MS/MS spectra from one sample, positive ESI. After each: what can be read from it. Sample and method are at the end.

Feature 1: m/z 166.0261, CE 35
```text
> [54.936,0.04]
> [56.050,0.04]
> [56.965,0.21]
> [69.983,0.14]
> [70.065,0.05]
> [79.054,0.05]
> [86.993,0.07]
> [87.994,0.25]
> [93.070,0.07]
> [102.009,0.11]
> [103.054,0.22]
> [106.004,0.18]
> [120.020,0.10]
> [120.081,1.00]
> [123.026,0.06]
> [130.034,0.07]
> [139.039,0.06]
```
Neutral losses: CH2O2 to 120.020, C2H4O2 to 106.004, CH2O2 + H2O to 102.009. By mass alone: 70.065 C4H8N+. No confident formula. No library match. RT = 478 s

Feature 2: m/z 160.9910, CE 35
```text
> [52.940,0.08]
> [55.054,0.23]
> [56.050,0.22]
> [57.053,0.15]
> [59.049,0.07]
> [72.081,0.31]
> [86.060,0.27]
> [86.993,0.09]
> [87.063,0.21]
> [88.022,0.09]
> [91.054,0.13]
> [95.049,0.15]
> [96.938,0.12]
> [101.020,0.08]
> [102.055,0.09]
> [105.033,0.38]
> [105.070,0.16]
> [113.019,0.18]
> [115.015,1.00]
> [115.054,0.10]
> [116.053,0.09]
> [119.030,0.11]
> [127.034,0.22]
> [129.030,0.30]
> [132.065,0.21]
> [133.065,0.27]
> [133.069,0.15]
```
No confident formula. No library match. RT = 479 s

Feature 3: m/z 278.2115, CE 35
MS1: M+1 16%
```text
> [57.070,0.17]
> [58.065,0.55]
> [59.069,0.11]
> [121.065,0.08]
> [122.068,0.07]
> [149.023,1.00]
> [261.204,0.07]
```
The ion is C17H28NO2+. Some main peaks are unassigned, so the spectrum may be mixed. RT = 481 s

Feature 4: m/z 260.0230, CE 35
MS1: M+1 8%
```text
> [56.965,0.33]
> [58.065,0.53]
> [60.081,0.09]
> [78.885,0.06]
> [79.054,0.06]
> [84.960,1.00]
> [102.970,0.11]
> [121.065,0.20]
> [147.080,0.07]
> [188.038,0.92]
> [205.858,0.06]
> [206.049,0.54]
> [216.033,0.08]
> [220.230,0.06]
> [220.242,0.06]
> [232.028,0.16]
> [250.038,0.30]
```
Probably not a sample metabolite as such: calcium adduct ion, CaC11H10NO4+. RT = 483 s

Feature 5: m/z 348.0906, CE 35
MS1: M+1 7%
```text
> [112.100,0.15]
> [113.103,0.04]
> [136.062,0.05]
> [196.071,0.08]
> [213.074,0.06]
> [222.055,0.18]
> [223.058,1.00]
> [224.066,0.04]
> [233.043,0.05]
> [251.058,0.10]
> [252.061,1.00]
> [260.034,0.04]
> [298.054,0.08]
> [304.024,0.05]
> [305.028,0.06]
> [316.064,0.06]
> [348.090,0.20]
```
Ion formula probably C16H15N2O7+. The selected precursor is its M+1 isotope peak. RT = 484 s

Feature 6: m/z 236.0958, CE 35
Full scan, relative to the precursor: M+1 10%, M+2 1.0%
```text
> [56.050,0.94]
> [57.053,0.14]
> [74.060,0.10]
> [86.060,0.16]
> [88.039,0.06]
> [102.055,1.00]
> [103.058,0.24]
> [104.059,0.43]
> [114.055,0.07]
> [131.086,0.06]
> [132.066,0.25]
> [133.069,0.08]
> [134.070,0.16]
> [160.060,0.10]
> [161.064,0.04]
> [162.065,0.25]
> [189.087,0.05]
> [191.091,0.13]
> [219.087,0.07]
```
[M+H]+ of C8H14N2O6; best candidate, uncertain: Ethylenediaminetriacetic acid, O=C(O)CNCCN(CC(=O)O)CC(=O)O. Class: Carboxylic acids and derivatives. The selected precursor is its M+1 isotope peak. RT = 486 s

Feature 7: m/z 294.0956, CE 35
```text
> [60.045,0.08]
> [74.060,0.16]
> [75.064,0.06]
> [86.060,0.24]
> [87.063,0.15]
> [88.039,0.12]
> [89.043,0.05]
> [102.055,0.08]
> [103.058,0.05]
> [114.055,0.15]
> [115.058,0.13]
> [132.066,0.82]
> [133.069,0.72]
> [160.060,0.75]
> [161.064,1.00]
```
By mass alone: 160.060 C6H10NO4+, 132.066 C5H10NO3+, 86.060 C4H8NO+. No confident formula. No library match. The spectrum may be mixed. RT = 490 s

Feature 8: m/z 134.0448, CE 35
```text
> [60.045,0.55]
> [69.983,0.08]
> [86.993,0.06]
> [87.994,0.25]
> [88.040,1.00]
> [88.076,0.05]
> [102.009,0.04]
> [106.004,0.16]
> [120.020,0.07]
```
Neutral losses: CH2O2 to 88.040, C2H2O3 to 60.045. Peaks explained: 88.040 C3H6NO2+, 60.045 C2H6NO+. Likely Iminodiacetic acid, O=C(O)CNCC(=O)O (C4H7NO4, [M+H]+). Class: Carboxylic acids and derivatives. RT = 494 s.
Chance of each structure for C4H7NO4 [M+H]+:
  Iminodiacetic acid, O=C(O)CNCC(=O)O, p=0.79
  none of these, p=0.21

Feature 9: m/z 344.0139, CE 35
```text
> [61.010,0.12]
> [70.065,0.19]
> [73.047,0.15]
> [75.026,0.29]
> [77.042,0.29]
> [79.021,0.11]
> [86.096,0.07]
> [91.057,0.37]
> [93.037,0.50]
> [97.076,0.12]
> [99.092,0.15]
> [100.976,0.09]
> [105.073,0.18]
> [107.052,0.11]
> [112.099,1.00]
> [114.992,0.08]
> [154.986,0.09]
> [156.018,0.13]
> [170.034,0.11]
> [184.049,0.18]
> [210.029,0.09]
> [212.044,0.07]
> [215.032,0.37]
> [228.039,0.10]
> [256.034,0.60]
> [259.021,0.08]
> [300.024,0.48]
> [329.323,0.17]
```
Neutral losses: CO2 to 300.024. By mass alone: 99.092 C5H11N2+, 97.076 C5H9N2+, 70.065 C4H8N+. Often a marker: 70.065 (proline immonium); isomers are possible. No confident formula. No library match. RT = 495 s

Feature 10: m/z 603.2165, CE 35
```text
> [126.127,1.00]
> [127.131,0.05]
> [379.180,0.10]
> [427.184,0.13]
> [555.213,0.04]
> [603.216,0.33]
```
Neutral losses: C6H8O6 to 427.184. By mass alone: 126.127 C8H16N+. No confident formula. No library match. RT = 497 s

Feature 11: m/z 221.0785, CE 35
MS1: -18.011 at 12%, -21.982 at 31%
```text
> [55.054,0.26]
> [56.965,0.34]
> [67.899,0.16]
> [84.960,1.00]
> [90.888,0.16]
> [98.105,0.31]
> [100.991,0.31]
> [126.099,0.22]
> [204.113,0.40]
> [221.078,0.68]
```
Ion formula probably C10H14NaO4+. This ion alone may not settle the call. Some main peaks are unassigned, so the spectrum may be mixed. RT = 497 s

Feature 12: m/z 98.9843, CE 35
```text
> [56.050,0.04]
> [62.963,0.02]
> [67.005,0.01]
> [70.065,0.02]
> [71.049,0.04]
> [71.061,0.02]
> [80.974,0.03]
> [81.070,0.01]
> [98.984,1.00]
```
Neutral losses: H2O to 80.974, 2 H2O to 62.963. No confident formula. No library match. RT = 500 s

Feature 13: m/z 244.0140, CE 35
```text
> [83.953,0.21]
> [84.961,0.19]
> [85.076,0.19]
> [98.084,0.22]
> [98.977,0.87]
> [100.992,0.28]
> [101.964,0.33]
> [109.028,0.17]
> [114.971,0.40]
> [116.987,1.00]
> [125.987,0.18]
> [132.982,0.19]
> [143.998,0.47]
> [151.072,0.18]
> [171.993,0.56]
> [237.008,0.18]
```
Probably not a sample metabolite as such: iron adduct ion, FeC7H12N2O4+. RT = 501 s

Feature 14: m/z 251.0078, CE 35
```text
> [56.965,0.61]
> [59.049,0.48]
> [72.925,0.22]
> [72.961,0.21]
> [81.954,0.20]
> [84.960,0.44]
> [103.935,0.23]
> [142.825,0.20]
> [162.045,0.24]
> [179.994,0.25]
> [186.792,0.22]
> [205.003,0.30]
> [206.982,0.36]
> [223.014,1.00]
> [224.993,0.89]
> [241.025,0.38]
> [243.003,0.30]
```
Neutral losses: CO to 223.014, CH2O2 to 205.003. By mass alone: 59.049 C3H7O+. No confident formula. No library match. RT = 502 s

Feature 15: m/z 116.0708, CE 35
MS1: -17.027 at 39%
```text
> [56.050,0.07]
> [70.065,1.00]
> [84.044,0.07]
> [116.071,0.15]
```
Neutral losses: CH2O2 to 70.065. Likely Proline, O=C(O)C1CCCN1 (C5H9NO2, [M+H]+). Class: Carboxylic acids and derivatives. RT = 502 s.
Chance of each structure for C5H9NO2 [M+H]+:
  Proline, O=C(O)C1CCCN1, p=0.71
  none of these, p=0.29

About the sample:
Mass spectrometer: Thermo Orbitrap ID-X tribrid
This injection: run type: pooled QC; chromatography: Reversed phase; Thermo Accucore C18 (100 2.1mm, 2.6um); material: Blood (plasma)
Dataset: Metabolomics of COVID patients
